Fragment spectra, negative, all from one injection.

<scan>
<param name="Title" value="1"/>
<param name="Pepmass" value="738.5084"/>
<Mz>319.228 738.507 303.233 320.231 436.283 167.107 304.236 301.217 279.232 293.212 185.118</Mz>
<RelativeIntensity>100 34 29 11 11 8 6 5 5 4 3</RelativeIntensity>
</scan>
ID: Ion C41H73NO8P-, likely [M-H]- of C41H74NO8P; structure open. Energy setting: 20.
Peak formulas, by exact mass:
- 167.107 = C10H15O2-
- 279.232 = C18H31O2-
- 301.217 = C20H29O2-
- 303.233 = C20H31O2-
- 319.228 = C20H31O3-
- 436.283 = C21H43NO6P-
- 738.507 = C41H73NO8P- precursor

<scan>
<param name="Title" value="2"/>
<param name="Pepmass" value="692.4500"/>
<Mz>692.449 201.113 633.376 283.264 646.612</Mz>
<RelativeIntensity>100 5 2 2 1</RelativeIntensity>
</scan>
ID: Ion C35H67NO10P-, likely [M-H]- of C35H68NO10P; structure open. Class: Glycerophospholipids. Energy setting: 10.
Peak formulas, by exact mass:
- 201.113 = C10H17O4-
- 283.264 = C18H35O2-
- 633.376 = C32H58O10P- (loss of C3H9N)
- 692.449 = C35H67NO10P- precursor

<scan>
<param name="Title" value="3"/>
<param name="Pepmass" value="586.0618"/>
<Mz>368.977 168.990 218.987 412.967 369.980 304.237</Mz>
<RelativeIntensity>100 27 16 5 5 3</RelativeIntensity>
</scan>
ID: Reads as inorganic or metal-containing ion. Energy setting: 20.

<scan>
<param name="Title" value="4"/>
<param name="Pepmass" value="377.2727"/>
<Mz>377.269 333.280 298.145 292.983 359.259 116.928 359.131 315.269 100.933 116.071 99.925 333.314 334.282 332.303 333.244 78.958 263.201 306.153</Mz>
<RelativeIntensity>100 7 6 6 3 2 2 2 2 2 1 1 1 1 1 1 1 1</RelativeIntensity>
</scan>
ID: By mass alone: 116.071 C5H10NO2-. Energy setting: 20.

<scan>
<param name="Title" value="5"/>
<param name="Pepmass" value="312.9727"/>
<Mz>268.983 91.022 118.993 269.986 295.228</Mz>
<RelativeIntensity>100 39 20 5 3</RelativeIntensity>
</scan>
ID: Formula candidates: C8H10ClN2O5S2- (score 0.20, explains 76%). Losses from the precursor: CO2 to 268.983. Energy setting: 20.

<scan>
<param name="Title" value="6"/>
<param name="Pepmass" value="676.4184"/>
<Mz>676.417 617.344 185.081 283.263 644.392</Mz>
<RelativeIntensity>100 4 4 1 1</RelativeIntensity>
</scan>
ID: Tentative composition C34H63NO10P-. Class: Glycerophospholipids. Energy setting: 10.
Ranked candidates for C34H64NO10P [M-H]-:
- CCCCCCCCC=CCCCCCCCCCCCCCC(=O)NC(COP(=O)(O)OCC(O)COC(=O)CCC)C(=O)O 9%
- CCCCCCCCC=CCCCCCCCCCCCCCCCC(=O)NC(COP(=O)(O)OCC(O)COC(C)=O)C(=O)O 6%
- CCCCCCCCC=CCCCCCCCCCCCCCC(=O)OCC(O)COP(=O)(O)OCC(NC(=O)CCC)C(=O)O 4%
- CCCCCCCCC=CCCCCCCCCCCCC(=O)NC(COP(=O)(O)OCC(O)COC(=O)CCCCC)C(=O)O 4%
- CCCCCCCCCC=CCCCCCCCCCC(=O)NC(COP(=O)(O)OCC(O)COC(=O)CCCCCC)C(=O)O 3%
- none of these 74%
Peak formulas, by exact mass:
- 185.081 = C9H13O4-
- 283.263 = C18H35O2-
- 617.344 = C31H54O10P- (loss of C3H9N)
- 644.392 = C33H59NO9P- (loss of CH4O)
- 676.417 = C34H63NO10P- precursor

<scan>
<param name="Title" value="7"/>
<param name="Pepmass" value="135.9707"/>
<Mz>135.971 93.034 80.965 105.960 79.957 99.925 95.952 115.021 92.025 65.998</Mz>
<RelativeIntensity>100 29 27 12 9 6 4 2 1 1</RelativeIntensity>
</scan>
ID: Losses from the precursor: CH2O to 105.960. Energy setting: 30.

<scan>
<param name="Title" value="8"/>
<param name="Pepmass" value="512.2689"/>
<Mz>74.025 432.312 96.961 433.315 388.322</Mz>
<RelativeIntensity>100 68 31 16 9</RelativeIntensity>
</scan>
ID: [M-H]- of C26H43NO7S, probably Sulfoglycolithocholic acid, CC(CCC(=O)NCC(=O)O)C1CCC2C3CCC4CC(OS(=O)(=O)O)CCC4(C)C3CCC12C. Class: Steroids and steroid derivatives. A better scan would help confirm this. Energy setting: 50.
Ranked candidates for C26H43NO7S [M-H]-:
- Sulfoglycolithocholic acid, CC(CCC(=O)NCC(=O)O)C1CCC2C3CCC4CC(OS(=O)(=O)O)CCC4(C)C3CCC12C 85%
- none of these 15%
Peak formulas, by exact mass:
- 74.025 = C2H4NO2- glycinate
- 96.961 = HO4S- hydrogen sulfate
- 388.322 = C25H42NO2-
- 432.312 = C26H42NO4- (loss of SO3)

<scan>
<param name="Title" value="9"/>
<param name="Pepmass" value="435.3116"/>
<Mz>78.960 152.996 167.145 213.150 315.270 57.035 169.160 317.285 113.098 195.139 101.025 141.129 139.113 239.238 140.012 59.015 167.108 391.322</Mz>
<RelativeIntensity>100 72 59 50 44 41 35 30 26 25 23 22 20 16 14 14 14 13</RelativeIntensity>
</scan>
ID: Tentative composition C26H43O5-. Energy setting: 50.
Ranked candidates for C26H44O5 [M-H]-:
- stolonic acid B, CCCCC=CC=CCCCCCCCCC1CCC(C2CCC(CC(=O)O)OO2)O1 19%
- Strasseriolide B, CC1=CC(C)CCC(O)C(C)=CC(C)CC(C)CCC(C(C)C(=O)O)OC(=O)C(C)C1 9%
- none of these 72%
Peak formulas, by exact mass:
- 57.035 = C3H5O-
- 59.015 = C2H3O2-
- 101.025 = C4H5O3-
- 113.098 = C7H13O-
- 139.113 = C9H15O-
- 141.129 = C9H17O-
- 167.108 = C10H15O2-
- 167.145 = C11H19O-
- 169.160 = C11H21O-
- 195.139 = C12H19O2-
- 213.150 = C12H21O3-
- 239.238 = C16H31O-
- 315.270 = C22H35O-
- 317.285 = C22H37O-
- 391.322 = C25H43O3- (loss of CO2)

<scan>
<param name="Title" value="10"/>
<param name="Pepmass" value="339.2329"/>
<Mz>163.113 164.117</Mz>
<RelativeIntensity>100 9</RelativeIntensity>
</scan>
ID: [M-H]- of C23H32O2, probably 2,2`-Methylenebis(6-tert-butyl-p-cresol), Cc1cc(Cc2cc(C)cc(C(C)(C)C)c2O)c(O)c(C(C)(C)C)c1. Class: Benzene and substituted derivatives. Energy setting: 50.
Ranked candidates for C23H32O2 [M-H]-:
- 2,2`-Methylenebis(6-tert-butyl-p-cresol), Cc1cc(Cc2cc(C)cc(C(C)(C)C)c2O)c(O)c(C(C)(C)C)c1 88%
- none of these 12%
Peak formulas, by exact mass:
- 163.113 = C11H15O- from *c1cc(C)cc(C(C)(C)C)c1O

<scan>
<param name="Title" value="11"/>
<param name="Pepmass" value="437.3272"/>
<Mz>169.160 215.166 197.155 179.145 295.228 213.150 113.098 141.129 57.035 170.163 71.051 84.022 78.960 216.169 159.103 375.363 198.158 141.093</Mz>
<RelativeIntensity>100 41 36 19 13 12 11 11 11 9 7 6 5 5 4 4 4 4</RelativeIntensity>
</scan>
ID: Ion C26H45O5-, likely [M-H]- of C26H46O5; structure open. A better scan would help confirm this. Energy setting: 50.
Peak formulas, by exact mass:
- 57.035 = C3H5O-
- 71.051 = C4H7O-
- 113.098 = C7H13O-
- 141.129 = C9H17O-
- 159.103 = C8H15O3-
- 169.160 = C11H21O-
- 179.145 = C12H19O-
- 197.155 = C12H21O2-
- 213.150 = C12H21O3-
- 215.166 = C12H23O3-
- 295.228 = C18H31O3-

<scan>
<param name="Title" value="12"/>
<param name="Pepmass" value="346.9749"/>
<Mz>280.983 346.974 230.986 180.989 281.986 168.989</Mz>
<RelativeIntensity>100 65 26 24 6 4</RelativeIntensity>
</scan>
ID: Reads as inorganic or metal-containing ion. Energy setting: 20.

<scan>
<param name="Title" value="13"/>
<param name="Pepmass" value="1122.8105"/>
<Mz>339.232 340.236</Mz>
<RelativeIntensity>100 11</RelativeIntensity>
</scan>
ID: A weak lead: PC 58:10, C66H112NO8P, [M+HCOO]-. Energy setting: 10.
Peak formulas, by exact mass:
- 339.232 = C23H31O2-

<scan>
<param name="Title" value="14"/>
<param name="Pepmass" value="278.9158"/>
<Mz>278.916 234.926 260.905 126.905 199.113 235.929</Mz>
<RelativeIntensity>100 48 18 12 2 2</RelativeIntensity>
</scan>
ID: Reads as inorganic or metal-containing ion. Energy setting: 20.

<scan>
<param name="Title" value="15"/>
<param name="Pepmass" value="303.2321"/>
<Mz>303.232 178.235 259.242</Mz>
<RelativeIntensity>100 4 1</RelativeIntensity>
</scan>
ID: Tentative composition C20H31O2-. Possibly formed in the source. Energy setting: 20.

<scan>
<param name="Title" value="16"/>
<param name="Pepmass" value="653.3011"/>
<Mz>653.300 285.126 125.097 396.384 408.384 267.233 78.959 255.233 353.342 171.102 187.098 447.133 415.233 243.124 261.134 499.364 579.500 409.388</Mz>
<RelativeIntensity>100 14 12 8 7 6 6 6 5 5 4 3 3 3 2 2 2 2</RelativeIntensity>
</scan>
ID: By mass alone: 171.102 C9H15O3-, 125.097 C8H13O-. Energy setting: 25.

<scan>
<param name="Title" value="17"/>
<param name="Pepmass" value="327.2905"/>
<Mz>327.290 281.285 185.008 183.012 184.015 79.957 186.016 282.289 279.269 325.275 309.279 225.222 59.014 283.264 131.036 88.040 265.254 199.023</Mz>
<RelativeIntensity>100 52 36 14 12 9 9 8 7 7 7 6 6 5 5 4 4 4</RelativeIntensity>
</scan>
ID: The ion is C20H39O3-. Energy setting: 50.

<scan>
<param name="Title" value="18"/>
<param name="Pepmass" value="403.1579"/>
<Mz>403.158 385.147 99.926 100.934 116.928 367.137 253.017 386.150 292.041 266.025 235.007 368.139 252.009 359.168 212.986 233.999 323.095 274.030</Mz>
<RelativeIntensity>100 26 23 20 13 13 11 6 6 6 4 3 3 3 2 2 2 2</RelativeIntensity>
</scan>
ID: Probably not a sample metabolite as such: iron adduct ion, FeC18H34NO3Cl-. Energy setting: 20.

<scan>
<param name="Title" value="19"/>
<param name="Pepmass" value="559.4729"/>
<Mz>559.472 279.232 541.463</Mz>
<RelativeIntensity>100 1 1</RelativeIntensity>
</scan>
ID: The ion is C36H63O4-. Class: Fatty Acyls. A better scan would help confirm this. Energy setting: 20.
Peak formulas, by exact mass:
- 279.232 = C18H31O2-
- 541.463 = C36H61O3- (loss of H2O)
- 559.472 = C36H63O4- precursor

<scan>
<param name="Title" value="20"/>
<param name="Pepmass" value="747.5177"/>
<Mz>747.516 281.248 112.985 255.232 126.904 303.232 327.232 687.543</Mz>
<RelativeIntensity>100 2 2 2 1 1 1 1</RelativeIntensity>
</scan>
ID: Ion C40H76O10P-, likely [M-H]- of C40H77O10P; structure open. Class: Glycerophospholipids. Energy setting: 10.
Peak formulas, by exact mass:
- 255.232 = C16H31O2-
- 281.248 = C18H33O2-
- 303.232 = C20H31O2-
- 327.232 = C22H31O2-
- 747.516 = C40H76O10P- precursor

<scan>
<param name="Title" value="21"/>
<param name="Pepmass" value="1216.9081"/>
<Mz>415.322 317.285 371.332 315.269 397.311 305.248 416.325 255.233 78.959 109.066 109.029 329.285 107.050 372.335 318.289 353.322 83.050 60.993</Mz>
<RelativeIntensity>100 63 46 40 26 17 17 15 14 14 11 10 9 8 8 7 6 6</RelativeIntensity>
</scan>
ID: By mass alone: 109.066 C7H9O-, 109.029 C6H5O2-, 107.050 C7H7O-, 83.050 C5H7O-. Energy setting: 50.

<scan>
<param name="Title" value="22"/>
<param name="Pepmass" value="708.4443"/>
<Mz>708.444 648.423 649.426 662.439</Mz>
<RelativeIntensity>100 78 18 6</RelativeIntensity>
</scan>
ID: Tentative composition C35H67NO11P-. Energy setting: 10.
Peak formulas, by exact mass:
- 648.423 = C33H63NO9P- (loss of C2H4O2)
- 662.439 = C34H65NO9P- (loss of CH2O2)
- 708.444 = C35H67NO11P- precursor

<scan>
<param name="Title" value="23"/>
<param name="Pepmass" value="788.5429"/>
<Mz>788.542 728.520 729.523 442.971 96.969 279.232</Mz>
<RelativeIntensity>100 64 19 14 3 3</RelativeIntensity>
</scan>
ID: Tentative composition C42H79NO10P-. Energy setting: 10.
Peak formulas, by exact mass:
- 96.969 = H2O4P-
- 279.232 = C18H31O2-
- 728.520 = C40H75NO8P- (loss of C2H4O2)
- 788.542 = C42H79NO10P- precursor

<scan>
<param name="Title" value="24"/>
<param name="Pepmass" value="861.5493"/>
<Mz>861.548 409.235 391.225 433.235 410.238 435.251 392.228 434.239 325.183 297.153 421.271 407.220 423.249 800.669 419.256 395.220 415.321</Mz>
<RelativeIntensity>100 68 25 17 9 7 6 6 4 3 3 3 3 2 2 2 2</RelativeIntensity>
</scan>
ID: A weak lead: PI 36:2, C45H83O13P, [M-H]-. Energy setting: 10.
Peak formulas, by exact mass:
- 391.225 = C19H36O6P-
- 407.220 = C19H36O7P-
- 409.235 = C19H38O7P-
- 421.271 = C21H42O6P-
- 433.235 = C21H38O7P-
- 435.251 = C21H40O7P-
- 861.548 = C45H82O13P- precursor

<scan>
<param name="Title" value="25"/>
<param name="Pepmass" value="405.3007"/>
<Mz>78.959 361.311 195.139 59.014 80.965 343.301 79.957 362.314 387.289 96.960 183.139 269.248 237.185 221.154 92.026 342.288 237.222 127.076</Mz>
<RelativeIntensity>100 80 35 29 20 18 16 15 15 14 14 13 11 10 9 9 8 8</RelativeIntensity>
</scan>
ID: Ion C25H41O4-, likely [M-H]- of C25H42O4; structure open. Energy setting: 50.
Ranked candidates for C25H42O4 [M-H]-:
- CC(CC(C)C1CCC2C3C(O)CC4CC(O)CCC4(C)C3CCC12C)C(=O)O 29%
- CC(C)CCCC(C)C1CCC2C(C)(CC(O)C3=CC(=O)OC3O)CCCC12C 9%
- COC1CCC2(C)C(C1)CC(O)C1C2CCC2(C)C(C(C)CCC(=O)O)CCC12 6%
- none of these 56%
Peak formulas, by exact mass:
- 59.014 = C2H3O2-
- 127.076 = C7H11O2-
- 183.139 = C11H19O2-
- 195.139 = C12H19O2-
- 221.154 = C14H21O2-
- 237.185 = C15H25O2-
- 237.222 = C16H29O-
- 269.248 = C17H33O2-
- 343.301 = C24H39O- (loss of CH2O3)
- 361.311 = C24H41O2- (loss of CO2)
- 387.289 = C25H39O3- (loss of H2O)

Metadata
Species named by the depositors: Homo sapiens
Title: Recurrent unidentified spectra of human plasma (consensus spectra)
